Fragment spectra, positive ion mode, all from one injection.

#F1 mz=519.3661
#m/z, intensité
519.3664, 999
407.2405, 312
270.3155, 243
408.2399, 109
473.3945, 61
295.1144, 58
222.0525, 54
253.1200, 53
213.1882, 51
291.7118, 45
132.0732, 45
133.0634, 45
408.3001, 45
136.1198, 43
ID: No confident formula. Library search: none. RT = 10.6 min

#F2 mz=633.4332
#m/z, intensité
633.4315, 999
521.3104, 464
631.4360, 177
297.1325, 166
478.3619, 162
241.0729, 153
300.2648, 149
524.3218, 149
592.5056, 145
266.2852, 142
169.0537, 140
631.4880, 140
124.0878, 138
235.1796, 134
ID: No confident formula. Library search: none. RT = 11.0 min

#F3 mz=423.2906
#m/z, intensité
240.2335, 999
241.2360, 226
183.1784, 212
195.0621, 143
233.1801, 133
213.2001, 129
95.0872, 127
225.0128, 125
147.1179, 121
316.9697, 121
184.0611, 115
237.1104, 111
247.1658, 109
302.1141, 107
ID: Tentatively CCCCCCCCCCCC(=O)NCCC[N+](C)(C)CC(O)CS(=O)(=O)[O-] or a related isomer (C20H42N2O5S, [M+H]+). RT = 5.5 min

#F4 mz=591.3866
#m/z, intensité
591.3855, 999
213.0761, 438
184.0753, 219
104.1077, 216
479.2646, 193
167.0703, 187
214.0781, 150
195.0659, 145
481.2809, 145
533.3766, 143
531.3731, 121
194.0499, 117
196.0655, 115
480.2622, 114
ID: Low-mass fragments fit 104.1077 C5H14NO+. Possible markers: 104.1077 (choline). No confident formula. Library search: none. RT = 10.2 min

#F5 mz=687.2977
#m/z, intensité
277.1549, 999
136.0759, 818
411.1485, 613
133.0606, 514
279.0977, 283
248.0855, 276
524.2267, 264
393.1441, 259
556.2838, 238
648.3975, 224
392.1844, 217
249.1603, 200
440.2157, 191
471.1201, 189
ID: Assigned ions: 277.1549 C15H21N2O3+, 136.0759 C8H10NO+, 133.0606 C4H9N2O3+. Ion C32H43N6O11+, likely [M+H]+ of C32H42N6O11; structure open. (p = 0.72). RT = 3.2 min.
Possible structures for C32H42N6O11 [M+H]+ (probability): CC(C)CC(NC(=O)C(N)Cc1ccc(O)cc1)C(=O)NC(CC(=O)O)C(=O)NC(CC(N)=O)C(=O)NC(Cc1ccc(O)cc1)C(=O)O: 0.20; CC(C)CC(NC(=O)C(N)Cc1ccc(O)cc1)C(=O)NC(Cc1ccc(O)cc1)C(=O)NC(CC(=O)O)C(=O)NC(CC(N)=O)C(=O)O: 0.10; CCC(C)C(NC(=O)C(CC(=O)O)NC(=O)C(N)Cc1ccc(O)cc1)C(=O)NC(CC(N)=O)C(=O)NC(Cc1ccc(O)cc1)C(=O)O: 0.08; CCC(C)C(NC(=O)C(Cc1ccc(O)cc1)NC(=O)C(Cc1ccc(O)cc1)NC(=O)C(N)CC(=O)O)C(=O)NC(CC(N)=O)C(=O)O: 0.04; something else: 0.58

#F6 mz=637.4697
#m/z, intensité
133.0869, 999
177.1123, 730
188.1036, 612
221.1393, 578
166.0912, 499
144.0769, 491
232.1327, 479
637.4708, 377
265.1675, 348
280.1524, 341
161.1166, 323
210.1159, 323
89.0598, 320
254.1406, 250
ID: Low-mass fragments fit 89.0598 C4H9O2+. Possible markers: 89.0598 (polyethylene glycol unit). No confident formula. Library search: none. RT = 9.6 min

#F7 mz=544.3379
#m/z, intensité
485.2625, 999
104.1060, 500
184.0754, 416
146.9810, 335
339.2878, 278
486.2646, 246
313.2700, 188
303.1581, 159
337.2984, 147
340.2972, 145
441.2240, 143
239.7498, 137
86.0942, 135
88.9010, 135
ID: Mass differences fit C3H9N to 485.2625. Fragments: 485.2625 C25H42O7P+, 339.2878 C21H39O3+, 184.0754 C12H10NO+, 104.1060 C5H14NO+. A weak lead: LPC 20:4, C28H50NO7P, [M+H]+. (p = 0.57). RT = 7.0 min

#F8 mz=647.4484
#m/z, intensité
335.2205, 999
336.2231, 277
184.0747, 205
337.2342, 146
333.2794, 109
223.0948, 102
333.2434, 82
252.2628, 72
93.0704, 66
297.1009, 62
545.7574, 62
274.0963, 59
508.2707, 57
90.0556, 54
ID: Best ion formula, uncertain: C36H64NaO8+. This scan alone may not settle the call. (p = 0.79). RT = 8.8 min

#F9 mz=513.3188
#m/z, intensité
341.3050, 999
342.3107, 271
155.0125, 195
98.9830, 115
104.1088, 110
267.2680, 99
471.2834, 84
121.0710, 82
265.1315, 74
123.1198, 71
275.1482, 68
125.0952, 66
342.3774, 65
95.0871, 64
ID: Main product ions: 341.3050 C21H41O3+, 275.1482 C13H23O6+, 267.2680 C18H35O+, 98.9830 H4O4P+. Probably LPG 18:0, C24H49O9P, as [M+H]+. (p = 0.74). RT = 7.8 min

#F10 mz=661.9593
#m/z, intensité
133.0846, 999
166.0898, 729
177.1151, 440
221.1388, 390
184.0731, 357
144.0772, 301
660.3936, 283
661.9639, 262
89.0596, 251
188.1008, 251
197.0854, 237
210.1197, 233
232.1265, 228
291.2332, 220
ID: Low-mass fragments fit 89.0596 C4H9O2+. Possible markers: 89.0596 (polyethylene glycol unit). No confident formula. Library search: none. RT = 9.6 min

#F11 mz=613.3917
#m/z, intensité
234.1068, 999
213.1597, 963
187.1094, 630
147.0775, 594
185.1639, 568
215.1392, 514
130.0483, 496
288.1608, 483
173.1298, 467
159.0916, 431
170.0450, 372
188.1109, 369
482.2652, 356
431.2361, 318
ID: Low-mass fragments fit 159.0916 C10H11N2+. Possible markers: 159.0916 (tryptophan immonium). No confident formula. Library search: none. RT = 3.6 min

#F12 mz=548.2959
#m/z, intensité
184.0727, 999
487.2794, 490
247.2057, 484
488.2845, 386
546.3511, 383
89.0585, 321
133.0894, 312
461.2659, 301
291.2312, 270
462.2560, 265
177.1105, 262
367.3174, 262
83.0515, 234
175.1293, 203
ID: Peaks explained: 487.2794 C23H45NaO7P+, 462.2560 C20H42NNaO7P+, 367.3174 C21H44NaO3+, 291.2312 C19H31O2+, 247.2057 C17H27O+. Best ion formula, uncertain: C24H48NNaO9P+. (p = 0.57). RT = 7.4 min

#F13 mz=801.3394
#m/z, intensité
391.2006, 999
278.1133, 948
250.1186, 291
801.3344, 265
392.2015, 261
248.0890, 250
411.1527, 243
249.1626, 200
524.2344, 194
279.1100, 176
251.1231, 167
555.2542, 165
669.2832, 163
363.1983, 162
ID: No confident formula. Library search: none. RT = 3.3 min

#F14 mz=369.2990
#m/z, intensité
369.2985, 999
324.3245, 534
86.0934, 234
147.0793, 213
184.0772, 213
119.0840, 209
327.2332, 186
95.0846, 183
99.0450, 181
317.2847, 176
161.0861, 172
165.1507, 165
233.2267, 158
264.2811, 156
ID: No confident formula. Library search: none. RT = 8.6 min

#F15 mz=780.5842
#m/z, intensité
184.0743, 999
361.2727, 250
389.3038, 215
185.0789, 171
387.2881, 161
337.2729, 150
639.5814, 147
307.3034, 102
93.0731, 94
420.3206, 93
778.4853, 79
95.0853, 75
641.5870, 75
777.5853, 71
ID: Low-mass fragments fit 95.0853 C7H11+. No confident formula. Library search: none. RT = 10.2 min

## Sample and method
Source given for the study: Pseudomonas aeruginosa group
MS platform: maXis
Sample metadata: health: cystic fibrosis; material: sputum (uncultured)
Study: WinCF pH Experiments
